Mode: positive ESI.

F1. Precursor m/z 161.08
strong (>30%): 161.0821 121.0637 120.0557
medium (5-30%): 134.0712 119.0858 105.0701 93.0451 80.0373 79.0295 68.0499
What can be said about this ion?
Low-mass fragments fit 93.0451 C5H5N2+, 79.0295 C4H3N2+, 68.0499 C4H6N+. No confident formula. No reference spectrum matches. Observed at 657 s.

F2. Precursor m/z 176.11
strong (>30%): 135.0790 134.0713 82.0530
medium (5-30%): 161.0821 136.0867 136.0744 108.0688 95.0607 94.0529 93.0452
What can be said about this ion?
No confident formula. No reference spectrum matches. Observed at 655 s.

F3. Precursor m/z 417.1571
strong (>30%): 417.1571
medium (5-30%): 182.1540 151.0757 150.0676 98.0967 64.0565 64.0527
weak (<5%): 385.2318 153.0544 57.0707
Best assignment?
Low-mass fragments fit 153.0544 C8H9O3+, 151.0757 C9H11O2+, 98.0967 C6H12N+. No confident formula. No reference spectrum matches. Observed at 657 s.

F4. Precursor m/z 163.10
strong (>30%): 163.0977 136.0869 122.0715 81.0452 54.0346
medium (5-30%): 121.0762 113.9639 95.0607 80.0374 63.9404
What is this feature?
Low-mass fragments fit 122.0715 C6H8N3+, 95.0607 C5H7N2+, 81.0452 C4H5N2+. No confident formula. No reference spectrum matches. Observed at 656 s.

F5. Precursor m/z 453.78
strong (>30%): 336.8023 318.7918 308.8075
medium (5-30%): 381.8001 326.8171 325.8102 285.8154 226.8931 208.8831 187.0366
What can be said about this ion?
Reads as inorganic or metal-containing ion. Observed at 656 s.

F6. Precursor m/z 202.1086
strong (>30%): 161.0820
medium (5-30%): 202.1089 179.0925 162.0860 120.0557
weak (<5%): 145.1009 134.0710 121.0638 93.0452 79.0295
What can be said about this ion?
Low-mass fragments fit 161.0820 C8H9N4+, 120.0557 C6H6N3+. No confident formula. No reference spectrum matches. Observed at 658 s.

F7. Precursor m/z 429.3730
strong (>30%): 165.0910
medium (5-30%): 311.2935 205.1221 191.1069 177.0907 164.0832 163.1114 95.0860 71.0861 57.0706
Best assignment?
Low-mass fragments fit 95.0860 C7H11+, 71.0861 C5H11+. No confident formula. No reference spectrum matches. Observed at 656 s.

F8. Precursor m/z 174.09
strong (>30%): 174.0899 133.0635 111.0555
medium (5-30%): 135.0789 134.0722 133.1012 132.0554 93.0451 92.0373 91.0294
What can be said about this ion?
Low-mass fragments fit 132.0554 C7H6N3+. No confident formula. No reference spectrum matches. Observed at 658 s.

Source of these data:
Species: Euphorbiaceae
MS platform: Q-Exactive Plus
Preparation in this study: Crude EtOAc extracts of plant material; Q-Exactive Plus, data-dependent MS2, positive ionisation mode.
Setting: New Caledonia
Material: plant crude extract
Extract: ethyl acetate
Method: Q-Exactive Plus, ddMS2, positive mode
Title: New Caledonian Euphorbiaceae part1
